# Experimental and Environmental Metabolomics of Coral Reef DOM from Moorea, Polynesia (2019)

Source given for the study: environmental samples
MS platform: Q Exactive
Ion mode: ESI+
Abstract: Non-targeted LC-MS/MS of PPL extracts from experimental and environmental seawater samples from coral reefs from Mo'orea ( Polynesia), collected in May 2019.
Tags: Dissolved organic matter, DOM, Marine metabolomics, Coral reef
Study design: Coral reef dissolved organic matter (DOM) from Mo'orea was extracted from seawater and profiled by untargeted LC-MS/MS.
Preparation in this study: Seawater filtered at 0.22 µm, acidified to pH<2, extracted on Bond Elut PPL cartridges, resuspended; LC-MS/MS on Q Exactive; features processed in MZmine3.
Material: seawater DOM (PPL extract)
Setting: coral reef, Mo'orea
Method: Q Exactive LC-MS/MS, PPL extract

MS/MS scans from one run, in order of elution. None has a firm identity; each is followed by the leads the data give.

{"id": "F1", "precursor_mz": 184.1087, "charge": "1+", "rt_s": 29, "Mz": [113.107,184.109,113.964,96.081,142.050,98.096,114.966,139.123,141.139,125.071,142.098,131.974,113.071,99.055,83.061,137.971,139.087,166.098,111.055,124.077,142.961,100.076,97.076,101.950,142.086,86.060,132.976,124.087], "I": [100,95,43,35,34,33,29,28,21,21,19,18,17,16,16,16,15,15,13,12,12,12,12,12,11,11,11,11], "annotation": ["C6H13N2+ (C2HNO2 lost)","C8H14N3O2+ precursor","","C6H10N+ (C2H4N2O2 lost)","","C6H12N+ (C2H2N2O2 lost)","","","","C6H9N2O+ (C2H5NO lost)","C6H12N3O+ (C2H2O lost)","","C5H9N2O+ (C3H5NO lost)","C4H7N2O+ (C4H7NO lost)","C4H7N2+","","C7H11N2O+ (CH3NO lost)","C8H12N3O+ (H2O lost)","C5H7N2O+ (C3H7NO lost)","C7H10NO+ (CH4N2O lost)","","C5H10NO+ (C3H4N2O lost)","C5H9N2+ (C3H5NO2 lost)","","C7H12NO2+ (CH2N2 lost)","C4H8NO+ (C4H6N2O lost)","","C6H10N3+ (C2H4O2 lost)"]}
Likely formula C8H13N3O2 ([M+H]+, ion C8H14N3O2+). Confidence 0.82.

{"id": "F2", "precursor_mz": 198.1243, "charge": "1+", "rt_s": 29, "Mz": [198.124,99.055,155.093,180.114,153.102,138.055,85.076,113.071,83.061,97.076,112.087,111.055,156.113,111.092,95.060,171.113,125.071,152.082,153.066,98.060,166.050,110.060,139.050,109.076,127.087,139.087,86.060,156.102], "I": [100,61,23,21,20,17,17,17,16,16,15,15,15,13,13,13,13,13,13,12,12,12,12,11,11,11,10,10], "annotation": ["C9H16N3O2+ precursor","C4H7N2O+ (C5H9NO lost)","","C9H14N3O+ (H2O lost)","C8H13N2O+ (CH3NO lost)","C7H8NO2+ (C2H8N2 lost)","C4H9N2+","C5H9N2O+ (C4H7NO lost)","C4H7N2+","C5H9N2+","C5H10N3+ (C4H6O2 lost)","C5H7N2O+ (C4H9NO lost)","C7H14N3O+ (C2H2O lost)","C6H11N2+ (C3H5NO2 lost)","C5H7N2+","C8H15N2O2+ (HCN lost)","C6H9N2O+ (C3H7NO lost)","C7H10N3O+ (C2H6O lost)","C7H9N2O2+ (C2H7N lost)","C5H8NO+","","C6H8NO+ (C3H8N2O lost)","C6H7N2O2+ (C3H9N lost)","C6H9N2+ (C3H7NO2 lost)","C6H11N2O+ (C3H5NO lost)","C7H11N2O+ (C2H5NO lost)","C4H8NO+","C8H14NO2+ (CH2N2 lost)"]}
Likely formula C9H15N3O2 ([M+H]+, ion C9H16N3O2+). Confidence 0.81.

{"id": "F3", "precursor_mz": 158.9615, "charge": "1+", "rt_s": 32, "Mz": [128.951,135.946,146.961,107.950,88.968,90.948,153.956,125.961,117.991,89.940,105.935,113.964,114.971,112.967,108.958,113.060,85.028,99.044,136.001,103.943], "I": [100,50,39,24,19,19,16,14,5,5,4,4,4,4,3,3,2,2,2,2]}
Likely inorganic or metal-containing ion. Confidence 0.80.

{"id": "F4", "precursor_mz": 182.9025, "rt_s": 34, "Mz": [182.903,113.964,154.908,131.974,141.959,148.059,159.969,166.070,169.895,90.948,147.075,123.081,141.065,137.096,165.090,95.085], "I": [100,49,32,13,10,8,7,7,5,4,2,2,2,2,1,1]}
Likely inorganic or metal-containing ion. Confidence 0.80.

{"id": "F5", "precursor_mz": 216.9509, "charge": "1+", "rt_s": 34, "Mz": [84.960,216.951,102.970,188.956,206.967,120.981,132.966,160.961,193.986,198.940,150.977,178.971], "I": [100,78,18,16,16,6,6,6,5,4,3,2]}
Likely inorganic or metal-containing ion. Confidence 0.80.

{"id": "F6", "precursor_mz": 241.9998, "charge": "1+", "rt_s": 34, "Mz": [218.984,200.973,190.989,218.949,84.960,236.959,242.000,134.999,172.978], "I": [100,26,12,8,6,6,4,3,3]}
Likely inorganic or metal-containing ion. Confidence 0.80.

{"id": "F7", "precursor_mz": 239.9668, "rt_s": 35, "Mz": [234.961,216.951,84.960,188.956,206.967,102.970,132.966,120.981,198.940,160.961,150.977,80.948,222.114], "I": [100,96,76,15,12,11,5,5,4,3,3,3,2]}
Likely inorganic or metal-containing ion. Confidence 0.80.

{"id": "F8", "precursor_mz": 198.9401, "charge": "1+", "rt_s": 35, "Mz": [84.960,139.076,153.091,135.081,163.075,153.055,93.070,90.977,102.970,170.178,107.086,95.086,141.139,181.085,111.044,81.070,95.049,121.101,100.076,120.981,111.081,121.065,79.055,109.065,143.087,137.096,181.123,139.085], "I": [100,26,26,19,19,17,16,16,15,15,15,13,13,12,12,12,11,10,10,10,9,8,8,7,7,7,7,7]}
Likely inorganic or metal-containing ion. A better scan would help confirm this. Confidence 0.78.

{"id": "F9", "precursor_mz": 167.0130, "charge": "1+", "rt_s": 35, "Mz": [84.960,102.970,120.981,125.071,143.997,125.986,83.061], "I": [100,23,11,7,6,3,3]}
Likely inorganic or metal-containing ion. Confidence 0.80.

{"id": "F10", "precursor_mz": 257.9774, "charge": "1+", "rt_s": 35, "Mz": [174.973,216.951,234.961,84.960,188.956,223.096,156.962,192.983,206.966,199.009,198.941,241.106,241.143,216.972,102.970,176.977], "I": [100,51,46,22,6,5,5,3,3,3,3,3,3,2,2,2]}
Likely inorganic or metal-containing ion. Confidence 0.80.

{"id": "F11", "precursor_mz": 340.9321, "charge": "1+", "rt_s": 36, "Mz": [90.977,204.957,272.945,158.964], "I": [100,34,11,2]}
Likely inorganic or metal-containing ion. Confidence 0.80.

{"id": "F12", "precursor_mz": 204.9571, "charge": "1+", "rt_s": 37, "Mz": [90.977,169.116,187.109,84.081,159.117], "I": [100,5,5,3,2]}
Likely inorganic or metal-containing ion. A better scan would help confirm this. Confidence 0.78.

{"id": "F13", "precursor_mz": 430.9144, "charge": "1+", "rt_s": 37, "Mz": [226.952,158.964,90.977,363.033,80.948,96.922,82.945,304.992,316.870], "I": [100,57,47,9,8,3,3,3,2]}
Likely inorganic or metal-containing ion. Confidence 0.80.

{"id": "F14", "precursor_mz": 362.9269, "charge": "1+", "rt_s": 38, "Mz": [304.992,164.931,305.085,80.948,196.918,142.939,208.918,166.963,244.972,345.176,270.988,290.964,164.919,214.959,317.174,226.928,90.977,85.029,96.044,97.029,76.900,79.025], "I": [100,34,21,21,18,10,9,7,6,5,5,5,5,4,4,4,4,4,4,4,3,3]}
Likely inorganic or metal-containing ion. Confidence 0.80.

{"id": "F15", "precursor_mz": 258.1106, "charge": "1+", "rt_s": 38, "Mz": [104.107,258.113,142.061,240.157,84.081,125.000,240.137,124.051,198.149,86.096,198.110,97.029,222.149,112.076,98.060,100.076,194.118,184.074,124.076,111.044,138.055,135.044,166.087,82.065,114.091,138.092,126.055,240.121], "I": [100,61,22,21,13,13,13,11,11,11,8,7,7,7,7,6,6,5,5,5,5,5,5,5,4,4,4,4], "annotation": ["C5H14NO+","C8H21NO6P+ precursor","","","C5H10N+","C2H6O4P+","","","","C5H12N+","","C5H5O2+","","C6H10NO+","C5H8NO+","C5H10NO+","","C5H15NO4P+ (C3H6O2 lost)","C7H10NO+","C6H7O2+","C7H8NO2+","C8H7O2+","","C5H8N+","C6H12NO+","C8H12NO+","C6H8NO2+",""]}
Tentative composition C8H21NO6P+. A better scan would help confirm this. Confidence 0.90.

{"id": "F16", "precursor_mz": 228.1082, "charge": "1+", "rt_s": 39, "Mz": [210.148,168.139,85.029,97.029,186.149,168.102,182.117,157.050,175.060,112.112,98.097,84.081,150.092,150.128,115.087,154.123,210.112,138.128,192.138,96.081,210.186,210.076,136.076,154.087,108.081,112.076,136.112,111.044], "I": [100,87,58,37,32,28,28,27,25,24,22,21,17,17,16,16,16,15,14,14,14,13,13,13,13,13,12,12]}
Low-mass fragments fit 115.087 C5H11N2O+.

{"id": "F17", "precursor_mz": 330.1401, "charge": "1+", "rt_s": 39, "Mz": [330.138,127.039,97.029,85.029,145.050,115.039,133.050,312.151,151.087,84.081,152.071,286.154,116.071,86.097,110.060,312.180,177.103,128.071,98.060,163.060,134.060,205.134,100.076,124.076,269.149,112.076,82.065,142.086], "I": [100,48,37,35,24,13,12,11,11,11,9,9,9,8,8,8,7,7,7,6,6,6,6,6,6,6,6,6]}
Low-mass fragments fit 163.060 C6H11O5+, 151.087 C8H11N2O+, 133.050 C5H9O4+, 128.071 C6H10NO2+, 127.039 C6H7O3+, 124.076 C7H10NO+, 116.071 C5H10NO2+, 115.039 C5H7O3+, 112.076 C6H10NO+, 110.060 C6H8NO+, 100.076 C5H10NO+, 98.060 C5H8NO+, 97.029 C5H5O2+, 86.097 C5H12N+, 85.029 C4H5O2+, 84.081 C5H10N+, 82.065 C5H8N+. Commonly read as 86.097 (leucine or isoleucine immonium), 84.081 (lysine or pipecolate immonium), though other structures fit.

{"id": "F18", "precursor_mz": 264.1599, "rt_s": 40, "Mz": [264.160,246.113,246.150,218.118,220.132,160.112,190.123,204.138,202.123,144.066,228.103,204.102,176.107,200.107,218.153,228.139,190.086,150.128,134.097,178.086,222.112,247.110,162.092,174.127], "I": [100,9,3,2,2,1,1,1,1,1,1,1,1,1,1,1,1,1,1,1,1,1,1,1], "annotation": ["C15H22NO3+ precursor","","C15H20NO2+ (H2O lost)","C13H16NO2+ (C2H6O lost)","","C11H14N+","C12H16NO+ (C3H6O2 lost)","C13H18NO+ (C2H4O2 lost)","C13H16NO+ (C2H6O2 lost)","C6H10NO3+","","C12H14NO2+ (C3H8O lost)","C11H14NO+ (C4H8O2 lost)","C13H14NO+ (C2H8O2 lost)","","C15H18NO+ (2 H2O lost)","C11H12NO2+ (C4H10O lost)","C10H16N+","C9H12N+","C10H12NO2+ (C5H10O lost)","","","C10H12NO+","C12H16N+ (C3H6O3 lost)"]}
Ion formula C15H22NO3+; adduct and structure open. Confidence 0.95.

{"id": "F19", "precursor_mz": 294.1706, "charge": "1+", "rt_s": 40, "Mz": [294.171,276.124,276.161,258.113,234.149,248.165,230.118,276.197,230.155,248.126,96.081,232.132,262.127,277.120,220.133,258.150,124.112,194.118,208.133,277.155,216.138,162.091,108.081,234.113,216.102,176.107,164.143,188.106], "I": [100,5,3,2,2,1,1,1,1,1,1,1,1,1,1,1,1,1,1,1,1,1,1,1,1,1,1,1], "annotation": ["C16H24NO4+ precursor","","C16H22NO3+ (H2O lost)","","C14H20NO2+ (C2H4O2 lost)","C15H22NO2+ (CH2O2 lost)","C14H16NO2+ (C2H8O2 lost)","","C15H20NO+ (CH2O2 + H2O lost)","","C6H10N+","","","","C13H18NO2+ (C3H6O2 lost)","C16H20NO2+ (2 H2O lost)","C8H14N+","C11H16NO2+","C12H18NO2+ (C4H6O2 lost)","","C14H18NO+ (C2H6O3 lost)","C10H12NO+","C7H10N+","C13H16NO3+ (C3H8O lost)","C13H14NO2+ (C3H10O2 lost)","C11H14NO+","C11H18N+","C12H14NO+"]}
Ion formula C16H24NO4+; adduct and structure open. A better scan would help confirm this. Confidence 0.97.
